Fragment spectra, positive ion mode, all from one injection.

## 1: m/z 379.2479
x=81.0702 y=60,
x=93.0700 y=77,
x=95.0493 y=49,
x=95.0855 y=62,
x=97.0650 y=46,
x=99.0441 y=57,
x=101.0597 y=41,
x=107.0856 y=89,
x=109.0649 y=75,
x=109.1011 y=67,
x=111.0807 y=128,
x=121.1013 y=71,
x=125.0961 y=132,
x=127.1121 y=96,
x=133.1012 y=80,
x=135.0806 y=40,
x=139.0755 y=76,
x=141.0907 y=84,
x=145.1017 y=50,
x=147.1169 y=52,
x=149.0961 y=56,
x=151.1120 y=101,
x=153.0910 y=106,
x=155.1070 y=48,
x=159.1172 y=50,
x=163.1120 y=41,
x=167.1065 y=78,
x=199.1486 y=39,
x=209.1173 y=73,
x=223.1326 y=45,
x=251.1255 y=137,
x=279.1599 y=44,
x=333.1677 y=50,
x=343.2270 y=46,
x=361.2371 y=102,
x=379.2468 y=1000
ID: C22H35O5+; most likely C22H34O5 as [M+H]+. No structure assigned. Retention time: 260 s.
Peak assignments: 379.2468 = C22H35O5+ precursor; 361.2371 = C22H33O4+; 343.2270 = C22H31O3+; 279.1599 = C16H23O4+; 223.1326 = C13H19O3+; 209.1173 = C12H17O3+; 199.1486 = C15H19+; 167.1065 = C10H15O2+; 163.1120 = C11H15O+; 159.1172 = C12H15+; 155.1070 = C9H15O2+; 153.0910 = C9H13O2+; 151.1120 = C10H15O+; 149.0961 = C10H13O+; 147.1169 = C11H15+; 145.1017 = C11H13+; 141.0907 = C8H13O2+; 139.0755 = C8H11O2+; 135.0806 = C9H11O+; 133.1012 = C10H13+; 127.1121 = C8H15O+; 125.0961 = C8H13O+; 121.1013 = C9H13+; 111.0807 = C7H11O+; 109.1011 = C8H13+; 109.0649 = C7H9O+; 107.0856 = C8H11+; 101.0597 = C5H9O2+; 99.0441 = C5H7O2+; 97.0650 = C6H9O+; 95.0855 = C7H11+; 95.0493 = C6H7O+; 93.0700 = C7H9+; 81.0702 = C6H9+

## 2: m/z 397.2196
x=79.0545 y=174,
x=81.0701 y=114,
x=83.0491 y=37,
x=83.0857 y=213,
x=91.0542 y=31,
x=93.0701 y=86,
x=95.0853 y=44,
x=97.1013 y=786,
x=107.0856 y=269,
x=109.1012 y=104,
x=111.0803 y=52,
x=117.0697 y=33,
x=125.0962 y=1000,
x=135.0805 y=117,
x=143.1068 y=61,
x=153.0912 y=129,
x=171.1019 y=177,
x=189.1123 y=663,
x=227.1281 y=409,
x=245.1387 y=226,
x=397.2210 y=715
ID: Tentative composition C19H34NaO7+. This ion alone may not settle the call. Retention time: 261 s.
Peak assignments: 397.2210 = C19H34NaO7+ precursor; 245.1387 = C12H21O5+; 227.1281 = C12H19O4+; 189.1123 = C9H17O4+; 171.1019 = C9H15O3+; 153.0912 = C9H13O2+; 143.1068 = C8H15O2+; 135.0805 = C9H11O+; 125.0962 = C8H13O+; 111.0803 = C7H11O+; 109.1012 = C8H13+; 107.0856 = C8H11+; 97.1013 = C7H13+; 95.0853 = C7H11+; 93.0701 = C7H9+; 83.0857 = C6H11+; 81.0701 = C6H9+; 79.0545 = C6H7+

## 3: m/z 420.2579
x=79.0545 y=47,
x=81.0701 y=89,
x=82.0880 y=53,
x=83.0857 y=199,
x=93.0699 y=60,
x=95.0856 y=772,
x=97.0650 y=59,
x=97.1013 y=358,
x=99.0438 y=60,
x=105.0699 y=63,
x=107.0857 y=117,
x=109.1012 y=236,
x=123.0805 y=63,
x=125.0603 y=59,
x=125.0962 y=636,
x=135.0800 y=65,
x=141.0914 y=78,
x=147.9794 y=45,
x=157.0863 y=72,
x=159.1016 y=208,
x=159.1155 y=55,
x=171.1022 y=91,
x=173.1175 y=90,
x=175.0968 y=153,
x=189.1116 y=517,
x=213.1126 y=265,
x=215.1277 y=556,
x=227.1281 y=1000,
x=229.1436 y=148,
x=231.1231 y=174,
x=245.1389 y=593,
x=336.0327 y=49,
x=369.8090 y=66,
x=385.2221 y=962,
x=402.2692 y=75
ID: Tentative composition C20H38NO8+. Retention time: 261 s.
Peak assignments: 385.2221 = C20H33O7+; 245.1389 = C12H21O5+; 231.1231 = C11H19O5+; 229.1436 = C12H21O4+; 227.1281 = C12H19O4+; 215.1277 = C11H19O4+; 213.1126 = C11H17O4+; 189.1116 = C9H17O4+; 175.0968 = C8H15O4+; 173.1175 = C9H17O3+; 171.1022 = C9H15O3+; 159.1016 = C8H15O3+; 157.0863 = C8H13O3+; 141.0914 = C8H13O2+; 135.0800 = C9H11O+; 125.0962 = C8H13O+; 125.0603 = C7H9O2+; 123.0805 = C8H11O+; 109.1012 = C8H13+; 107.0857 = C8H11+; 105.0699 = C8H9+; 99.0438 = C5H7O2+; 97.1013 = C7H13+; 97.0650 = C6H9O+; 95.0856 = C7H11+; 93.0699 = C7H9+; 83.0857 = C6H11+; 81.0701 = C6H9+; 79.0545 = C6H7+

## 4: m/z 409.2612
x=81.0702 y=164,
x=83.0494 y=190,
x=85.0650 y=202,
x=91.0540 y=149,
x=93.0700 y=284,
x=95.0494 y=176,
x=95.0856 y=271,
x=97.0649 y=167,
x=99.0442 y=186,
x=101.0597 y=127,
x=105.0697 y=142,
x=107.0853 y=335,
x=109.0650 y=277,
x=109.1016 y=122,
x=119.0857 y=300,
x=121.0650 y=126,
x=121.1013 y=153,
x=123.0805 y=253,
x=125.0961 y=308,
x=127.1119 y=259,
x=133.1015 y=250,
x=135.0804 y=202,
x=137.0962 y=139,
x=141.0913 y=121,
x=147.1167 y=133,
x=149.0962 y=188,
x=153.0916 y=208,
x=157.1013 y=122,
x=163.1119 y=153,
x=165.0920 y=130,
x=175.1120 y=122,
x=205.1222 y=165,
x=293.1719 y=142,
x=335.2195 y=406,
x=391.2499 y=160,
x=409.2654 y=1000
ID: Losses from the precursor: H2O to 391.2499. Fragments with one fitting formula: 163.1119 C11H15O+, 157.1013 C12H13+, 153.0916 C9H13O2+, 149.0962 C10H13O+, 147.1167 C11H15+, 141.0913 C8H13O2+, 137.0962 C9H13O+, 135.0804 C9H11O+, 133.1015 C10H13+, 127.1119 C8H15O+, 125.0961 C8H13O+, 123.0805 C8H11O+, 121.1013 C9H13+, 121.0650 C8H9O+, 119.0857 C9H11+, 109.1016 C8H13+, 109.0650 C7H9O+, 107.0853 C8H11+, 105.0697 C8H9+, 101.0597 C5H9O2+, 99.0442 C5H7O2+, 97.0649 C6H9O+, 95.0856 C7H11+, 95.0494 C6H7O+, 93.0700 C7H9+, 91.0540 C7H7+, 85.0650 C5H9O+, 83.0494 C5H7O+, 81.0702 C6H9+. Possible markers: 91.0540 (benzyl or tropylium). No formula scored well. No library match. Retention time: 262 s.

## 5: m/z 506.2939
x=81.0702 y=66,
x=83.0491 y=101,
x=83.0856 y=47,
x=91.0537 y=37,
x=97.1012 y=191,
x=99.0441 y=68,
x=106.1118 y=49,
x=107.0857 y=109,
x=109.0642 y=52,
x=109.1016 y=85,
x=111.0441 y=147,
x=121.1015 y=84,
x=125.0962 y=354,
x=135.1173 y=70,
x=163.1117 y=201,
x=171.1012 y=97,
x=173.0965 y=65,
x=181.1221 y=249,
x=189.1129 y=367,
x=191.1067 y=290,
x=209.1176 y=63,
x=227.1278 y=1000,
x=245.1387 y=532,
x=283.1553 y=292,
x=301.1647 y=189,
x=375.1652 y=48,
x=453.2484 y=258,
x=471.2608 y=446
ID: Tentative composition C24H44NO10+. Retention time: 262 s.
Peak assignments: 471.2608 = C24H39O9+; 453.2484 = C24H37O8+; 375.1652 = C17H27O9+; 301.1647 = C15H25O6+; 283.1553 = C15H23O5+; 245.1387 = C12H21O5+; 227.1278 = C12H19O4+; 209.1176 = C12H17O3+; 191.1067 = C12H15O2+; 189.1129 = C9H17O4+; 181.1221 = C11H17O2+; 173.0965 = C12H13O+; 171.1012 = C9H15O3+; 163.1117 = C11H15O+; 135.1173 = C10H15+; 125.0962 = C8H13O+; 121.1015 = C9H13+; 111.0441 = C6H7O2+; 109.1016 = C8H13+; 109.0642 = C7H9O+; 107.0857 = C8H11+; 99.0441 = C5H7O2+; 97.1012 = C7H13+; 83.0856 = C6H11+; 83.0491 = C5H7O+; 81.0702 = C6H9+

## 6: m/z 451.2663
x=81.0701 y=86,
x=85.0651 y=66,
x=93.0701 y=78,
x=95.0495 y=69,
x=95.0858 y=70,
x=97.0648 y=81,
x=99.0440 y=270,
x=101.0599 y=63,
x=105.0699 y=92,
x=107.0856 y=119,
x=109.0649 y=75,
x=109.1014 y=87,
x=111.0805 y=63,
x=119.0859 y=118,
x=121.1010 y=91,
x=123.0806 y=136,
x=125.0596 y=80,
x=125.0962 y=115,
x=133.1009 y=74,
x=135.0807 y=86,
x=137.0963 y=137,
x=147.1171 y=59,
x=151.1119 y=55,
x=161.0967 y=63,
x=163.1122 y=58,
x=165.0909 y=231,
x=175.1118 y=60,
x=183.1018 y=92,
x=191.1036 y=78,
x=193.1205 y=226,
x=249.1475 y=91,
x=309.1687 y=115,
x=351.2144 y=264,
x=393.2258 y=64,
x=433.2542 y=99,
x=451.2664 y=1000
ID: Fragments with one fitting formula: 163.1122 C11H15O+, 151.1119 C10H15O+, 147.1171 C11H15+, 137.0963 C9H13O+, 135.0807 C9H11O+, 133.1009 C10H13+, 125.0962 C8H13O+, 125.0596 C7H9O2+, 123.0806 C8H11O+, 121.1010 C9H13+, 119.0859 C9H11+, 111.0805 C7H11O+, 109.1014 C8H13+, 109.0649 C7H9O+, 107.0856 C8H11+, 105.0699 C8H9+, 101.0599 C5H9O2+, 99.0440 C5H7O2+, 97.0648 C6H9O+, 95.0858 C7H11+, 95.0495 C6H7O+, 93.0701 C7H9+, 85.0651 C5H9O+, 81.0701 C6H9+. Candidate ion formulas, none certain: C23H40NaO7+ (score 0.23, explains 91%). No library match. Retention time: 264 s.

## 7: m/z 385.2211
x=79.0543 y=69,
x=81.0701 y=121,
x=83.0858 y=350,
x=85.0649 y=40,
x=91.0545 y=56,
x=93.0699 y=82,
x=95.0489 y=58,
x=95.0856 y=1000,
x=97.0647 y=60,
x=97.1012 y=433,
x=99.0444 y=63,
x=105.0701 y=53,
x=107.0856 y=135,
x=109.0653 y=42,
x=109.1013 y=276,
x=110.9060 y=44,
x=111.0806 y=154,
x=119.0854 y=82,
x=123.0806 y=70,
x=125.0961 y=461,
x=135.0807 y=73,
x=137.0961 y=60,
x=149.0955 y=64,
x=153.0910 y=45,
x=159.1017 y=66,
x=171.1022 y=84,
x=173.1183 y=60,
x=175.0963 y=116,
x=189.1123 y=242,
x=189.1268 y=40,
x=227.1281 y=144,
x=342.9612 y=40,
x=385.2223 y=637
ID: Tentative composition C20H33O7+. This ion alone may not settle the call. Retention time: 264 s.
Peak assignments: 385.2223 = C20H33O7+ precursor; 227.1281 = C12H19O4+; 189.1123 = C9H17O4+; 175.0963 = C8H15O4+; 173.1183 = C9H17O3+; 171.1022 = C9H15O3+; 159.1017 = C8H15O3+; 153.0910 = C9H13O2+; 149.0955 = C10H13O+; 137.0961 = C9H13O+; 135.0807 = C9H11O+; 125.0961 = C8H13O+; 123.0806 = C8H11O+; 119.0854 = C9H11+; 111.0806 = C7H11O+; 109.1013 = C8H13+; 109.0653 = C7H9O+; 107.0856 = C8H11+; 105.0701 = C8H9+; 99.0444 = C5H7O2+; 97.1012 = C7H13+; 97.0647 = C6H9O+; 95.0856 = C7H11+; 95.0489 = C6H7O+; 93.0699 = C7H9+; 91.0545 = C7H7+; 83.0858 = C6H11+; 81.0701 = C6H9+; 79.0543 = C6H7+

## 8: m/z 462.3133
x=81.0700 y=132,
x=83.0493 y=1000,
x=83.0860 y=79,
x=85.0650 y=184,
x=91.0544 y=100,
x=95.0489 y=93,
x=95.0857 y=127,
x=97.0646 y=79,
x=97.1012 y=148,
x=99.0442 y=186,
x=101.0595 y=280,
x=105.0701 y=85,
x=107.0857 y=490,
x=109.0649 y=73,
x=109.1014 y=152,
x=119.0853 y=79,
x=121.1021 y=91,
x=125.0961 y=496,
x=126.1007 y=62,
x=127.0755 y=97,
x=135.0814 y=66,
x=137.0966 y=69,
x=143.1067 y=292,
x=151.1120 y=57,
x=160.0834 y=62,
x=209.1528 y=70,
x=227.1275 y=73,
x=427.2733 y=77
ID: Fragments with one fitting formula: 151.1120 C10H15O+, 143.1067 C8H15O2+, 137.0966 C9H13O+, 127.0755 C7H11O2+, 125.0961 C8H13O+, 119.0853 C9H11+, 109.1014 C8H13+, 109.0649 C7H9O+, 107.0857 C8H11+, 105.0701 C8H9+, 101.0595 C5H9O2+, 99.0442 C5H7O2+, 97.1012 C7H13+, 95.0857 C7H11+, 91.0544 C7H7+, 85.0650 C5H9O+, 83.0860 C6H11+, 83.0493 C5H7O+, 81.0700 C6H9+. Candidate ion formulas, none certain: C27H45NO3P+ (score 0.18, explains 97%). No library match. Retention time: 266 s.

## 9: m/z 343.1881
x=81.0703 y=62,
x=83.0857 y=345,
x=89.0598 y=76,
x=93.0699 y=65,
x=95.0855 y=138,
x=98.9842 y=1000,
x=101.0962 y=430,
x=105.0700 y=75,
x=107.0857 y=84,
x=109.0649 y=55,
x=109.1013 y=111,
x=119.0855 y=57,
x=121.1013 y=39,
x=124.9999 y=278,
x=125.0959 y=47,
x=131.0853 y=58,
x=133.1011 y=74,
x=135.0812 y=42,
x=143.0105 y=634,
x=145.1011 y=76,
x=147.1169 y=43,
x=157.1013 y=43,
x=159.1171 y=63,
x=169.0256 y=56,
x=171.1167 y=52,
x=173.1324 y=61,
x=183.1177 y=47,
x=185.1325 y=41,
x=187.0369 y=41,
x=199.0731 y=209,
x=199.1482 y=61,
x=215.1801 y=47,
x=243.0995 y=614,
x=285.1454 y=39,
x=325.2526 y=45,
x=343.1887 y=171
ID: Tentatively bis(2-butoxyethyl) 2-hydroxyethyl phosphate, CCCCOCCOP(=O)(OCCO)OCCOCCCC (C14H31O7P, [M+H]+). Class: Organic phosphoric acids and derivatives. Retention time: 267 s.
Peak assignments: 343.1887 = C14H32O7P+ precursor; 243.0995 = C8H20O6P+; 199.0731 = C6H16O5P+; 187.0369 = C4H12O6P+; 185.1325 = C14H17+; 183.1177 = C14H15+; 173.1324 = C13H17+; 171.1167 = C13H15+; 169.0256 = C4H10O5P+; 159.1171 = C12H15+; 157.1013 = C12H13+; 147.1169 = C11H15+; 145.1011 = C11H13+; 143.0105 = C2H8O5P+; 135.0812 = C9H11O+; 133.1011 = C10H13+; 131.0853 = C10H11+; 125.0959 = C8H13O+; 124.9999 = C2H6O4P+; 119.0855 = C9H11+; 109.1013 = C8H13+; 109.0649 = C7H9O+; 107.0857 = C8H11+; 105.0700 = C8H9+; 101.0962 = C6H13O+; 98.9842 = H4O4P+; 95.0855 = C7H11+; 93.0699 = C7H9+; 89.0598 = C4H9O2+; 83.0857 = C6H11+; 81.0703 = C6H9+
Candidates for C14H31O7P [M+H]+, with the chance of each: bis(2-butoxyethyl) 2-hydroxyethyl phosphate, CCCCOCCOP(=O)(OCCO)OCCOCCCC 0.60; CCCCOCCOCCOP(=O)(O)OCCOCCCC (in silico) 0.05; other 0.35

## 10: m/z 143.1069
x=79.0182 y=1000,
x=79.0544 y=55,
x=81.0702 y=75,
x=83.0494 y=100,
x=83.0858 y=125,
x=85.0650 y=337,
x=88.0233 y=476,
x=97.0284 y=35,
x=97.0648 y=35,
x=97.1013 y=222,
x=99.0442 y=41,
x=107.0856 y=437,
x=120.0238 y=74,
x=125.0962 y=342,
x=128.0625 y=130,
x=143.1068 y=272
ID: C8H15O2+; most likely C8H14O2 as [M+H]+. No structure assigned. Retention time: 268 s.

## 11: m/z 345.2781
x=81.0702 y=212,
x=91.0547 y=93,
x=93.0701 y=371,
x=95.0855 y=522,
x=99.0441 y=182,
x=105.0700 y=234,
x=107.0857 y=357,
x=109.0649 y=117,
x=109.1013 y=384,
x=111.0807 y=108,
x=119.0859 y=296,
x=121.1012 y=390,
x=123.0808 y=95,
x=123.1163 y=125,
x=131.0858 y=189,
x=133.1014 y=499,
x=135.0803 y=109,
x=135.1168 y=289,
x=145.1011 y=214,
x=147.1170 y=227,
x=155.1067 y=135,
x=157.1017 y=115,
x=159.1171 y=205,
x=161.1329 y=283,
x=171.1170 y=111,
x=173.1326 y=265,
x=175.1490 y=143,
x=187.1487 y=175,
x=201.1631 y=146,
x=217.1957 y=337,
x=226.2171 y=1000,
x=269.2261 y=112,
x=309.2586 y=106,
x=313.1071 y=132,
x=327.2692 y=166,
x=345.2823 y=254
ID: Tentative composition C23H37O2+. Retention time: 272 s.
Peak assignments: 345.2823 = C23H37O2+ precursor; 327.2692 = C23H35O+; 309.2586 = C23H33+; 269.2261 = C20H29+; 217.1957 = C16H25+; 201.1631 = C15H21+; 187.1487 = C14H19+; 175.1490 = C13H19+; 173.1326 = C13H17+; 171.1170 = C13H15+; 161.1329 = C12H17+; 159.1171 = C12H15+; 157.1017 = C12H13+; 155.1067 = C9H15O2+; 147.1170 = C11H15+; 145.1011 = C11H13+; 135.1168 = C10H15+; 135.0803 = C9H11O+; 133.1014 = C10H13+; 131.0858 = C10H11+; 123.1163 = C9H15+; 123.0808 = C8H11O+; 121.1012 = C9H13+; 119.0859 = C9H11+; 111.0807 = C7H11O+; 109.1013 = C8H13+; 109.0649 = C7H9O+; 107.0857 = C8H11+; 105.0700 = C8H9+; 99.0441 = C5H7O2+; 95.0855 = C7H11+; 93.0701 = C7H9+; 91.0547 = C7H7+; 81.0702 = C6H9+

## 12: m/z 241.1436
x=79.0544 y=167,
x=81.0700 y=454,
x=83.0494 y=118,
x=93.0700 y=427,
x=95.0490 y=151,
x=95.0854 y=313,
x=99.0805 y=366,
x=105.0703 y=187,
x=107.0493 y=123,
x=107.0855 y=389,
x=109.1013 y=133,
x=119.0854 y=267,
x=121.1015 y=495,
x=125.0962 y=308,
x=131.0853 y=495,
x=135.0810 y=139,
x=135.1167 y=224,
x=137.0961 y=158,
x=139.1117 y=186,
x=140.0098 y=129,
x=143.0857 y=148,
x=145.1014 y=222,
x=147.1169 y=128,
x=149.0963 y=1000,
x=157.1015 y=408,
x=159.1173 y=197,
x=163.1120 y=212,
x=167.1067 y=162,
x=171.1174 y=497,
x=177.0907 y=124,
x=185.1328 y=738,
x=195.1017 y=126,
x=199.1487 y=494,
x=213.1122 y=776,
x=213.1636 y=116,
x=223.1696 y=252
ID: Tentative composition C13H21O4+. Retention time: 273 s.
Peak assignments: 213.1122 = C11H17O4+; 195.1017 = C11H15O3+; 177.0907 = C11H13O2+; 167.1067 = C10H15O2+; 163.1120 = C11H15O+; 159.1173 = C12H15+; 157.1015 = C12H13+; 149.0963 = C10H13O+; 147.1169 = C11H15+; 145.1014 = C11H13+; 143.0857 = C11H11+; 139.1117 = C9H15O+; 137.0961 = C9H13O+; 135.1167 = C10H15+; 135.0810 = C9H11O+; 131.0853 = C10H11+; 125.0962 = C8H13O+; 121.1015 = C9H13+; 119.0854 = C9H11+; 109.1013 = C8H13+; 107.0855 = C8H11+; 107.0493 = C7H7O+; 105.0703 = C8H9+; 99.0805 = C6H11O+; 95.0854 = C7H11+; 95.0490 = C6H7O+; 93.0700 = C7H9+; 83.0494 = C5H7O+; 81.0700 = C6H9+; 79.0544 = C6H7+

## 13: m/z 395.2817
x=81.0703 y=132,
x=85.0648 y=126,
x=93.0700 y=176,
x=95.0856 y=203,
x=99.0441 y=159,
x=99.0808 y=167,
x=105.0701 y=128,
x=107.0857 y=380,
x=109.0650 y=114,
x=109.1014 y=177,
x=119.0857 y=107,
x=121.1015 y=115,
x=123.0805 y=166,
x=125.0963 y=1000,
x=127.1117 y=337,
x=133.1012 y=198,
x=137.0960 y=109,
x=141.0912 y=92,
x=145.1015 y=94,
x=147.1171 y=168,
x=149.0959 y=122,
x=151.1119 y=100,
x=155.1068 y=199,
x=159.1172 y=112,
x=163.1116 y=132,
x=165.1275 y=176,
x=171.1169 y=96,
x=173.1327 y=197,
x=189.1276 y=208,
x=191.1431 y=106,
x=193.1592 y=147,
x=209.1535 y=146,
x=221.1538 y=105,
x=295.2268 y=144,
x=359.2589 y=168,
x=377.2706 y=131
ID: Losses from the precursor: H2O to 377.2706. Fragments with one fitting formula: 173.1327 C13H17+, 171.1169 C13H15+, 165.1275 C11H17O+, 159.1172 C12H15+, 155.1068 C9H15O2+, 151.1119 C10H15O+, 147.1171 C11H15+, 145.1015 C11H13+, 141.0912 C8H13O2+, 137.0960 C9H13O+, 133.1012 C10H13+, 127.1117 C8H15O+, 125.0963 C8H13O+, 123.0805 C8H11O+, 121.1015 C9H13+, 119.0857 C9H11+, 109.1014 C8H13+, 109.0650 C7H9O+, 107.0857 C8H11+, 105.0701 C8H9+, 99.0808 C6H11O+, 99.0441 C5H7O2+, 95.0856 C7H11+, 93.0700 C7H9+, 85.0648 C5H9O+, 81.0703 C6H9+. No formula scored well. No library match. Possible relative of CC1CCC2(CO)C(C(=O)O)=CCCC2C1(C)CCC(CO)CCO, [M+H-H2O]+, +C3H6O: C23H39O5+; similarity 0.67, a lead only. Retention time: 275 s.

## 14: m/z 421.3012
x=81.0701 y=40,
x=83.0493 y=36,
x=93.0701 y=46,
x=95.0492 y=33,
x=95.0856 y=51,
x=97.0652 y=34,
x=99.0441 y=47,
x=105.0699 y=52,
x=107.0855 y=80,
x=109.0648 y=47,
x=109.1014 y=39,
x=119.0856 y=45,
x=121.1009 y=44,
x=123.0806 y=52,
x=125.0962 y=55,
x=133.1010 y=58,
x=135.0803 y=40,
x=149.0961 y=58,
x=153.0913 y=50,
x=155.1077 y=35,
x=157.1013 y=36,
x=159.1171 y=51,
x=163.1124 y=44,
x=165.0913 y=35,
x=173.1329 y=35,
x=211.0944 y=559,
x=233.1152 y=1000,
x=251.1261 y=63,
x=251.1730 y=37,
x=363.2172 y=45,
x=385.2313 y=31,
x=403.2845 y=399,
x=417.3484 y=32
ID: Fragments with one fitting formula: 159.1171 C12H15+, 149.0961 C10H13O+, 133.1010 C10H13+, 125.0962 C8H13O+, 123.0806 C8H11O+, 107.0855 C8H11+, 105.0699 C8H9+, 95.0856 C7H11+. No formula scored well. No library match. Retention time: 275 s.

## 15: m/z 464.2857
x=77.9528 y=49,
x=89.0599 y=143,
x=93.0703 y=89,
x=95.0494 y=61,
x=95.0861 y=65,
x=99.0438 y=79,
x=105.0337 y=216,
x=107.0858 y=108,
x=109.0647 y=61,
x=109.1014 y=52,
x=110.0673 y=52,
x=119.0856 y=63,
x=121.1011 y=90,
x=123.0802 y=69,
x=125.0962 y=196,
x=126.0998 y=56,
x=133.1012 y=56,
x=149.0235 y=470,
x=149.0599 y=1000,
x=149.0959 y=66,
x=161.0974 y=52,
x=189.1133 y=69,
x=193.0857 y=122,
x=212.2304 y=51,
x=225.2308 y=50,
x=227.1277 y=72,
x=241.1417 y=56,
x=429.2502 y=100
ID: Tentative composition C22H42NO9+. Retention time: 276 s.
Peak assignments: 429.2502 = C22H37O8+; 227.1277 = C12H19O4+; 193.0857 = C11H13O3+; 189.1133 = C9H17O4+; 149.0959 = C10H13O+; 149.0599 = C9H9O2+; 149.0235 = C8H5O3+; 133.1012 = C10H13+; 125.0962 = C8H13O+; 123.0802 = C8H11O+; 121.1011 = C9H13+; 119.0856 = C9H11+; 109.1014 = C8H13+; 109.0647 = C7H9O+; 107.0858 = C8H11+; 105.0337 = C7H5O+; 99.0438 = C5H7O2+; 95.0861 = C7H11+; 95.0494 = C6H7O+; 93.0703 = C7H9+; 89.0599 = C4H9O2+

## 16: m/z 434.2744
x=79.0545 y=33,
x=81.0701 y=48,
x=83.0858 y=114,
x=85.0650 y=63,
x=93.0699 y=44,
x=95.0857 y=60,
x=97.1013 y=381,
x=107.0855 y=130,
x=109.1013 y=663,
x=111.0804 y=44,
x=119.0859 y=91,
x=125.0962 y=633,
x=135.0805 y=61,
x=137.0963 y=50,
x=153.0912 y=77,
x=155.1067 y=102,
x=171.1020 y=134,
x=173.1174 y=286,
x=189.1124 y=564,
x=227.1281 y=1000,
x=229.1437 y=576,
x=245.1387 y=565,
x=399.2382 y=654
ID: C21H40NO8+; most likely C21H36O8 as [M+NH4]+. No structure assigned. Retention time: 276 s.
Peak assignments: 399.2382 = C21H35O7+; 245.1387 = C12H21O5+; 229.1437 = C12H21O4+; 227.1281 = C12H19O4+; 189.1124 = C9H17O4+; 173.1174 = C9H17O3+; 171.1020 = C9H15O3+; 155.1067 = C9H15O2+; 153.0912 = C9H13O2+; 137.0963 = C9H13O+; 135.0805 = C9H11O+; 125.0962 = C8H13O+; 119.0859 = C9H11+; 111.0804 = C7H11O+; 109.1013 = C8H13+; 107.0855 = C8H11+; 97.1013 = C7H13+; 95.0857 = C7H11+; 93.0699 = C7H9+; 85.0650 = C5H9O+; 83.0858 = C6H11+; 81.0701 = C6H9+

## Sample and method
Organism listed for the study: Homo sapiens
Mass spectrometer: Q Exactive
Material: surface swab
Extract: ethanol
Setting: house
Study: Homechem LCMS data
Tags: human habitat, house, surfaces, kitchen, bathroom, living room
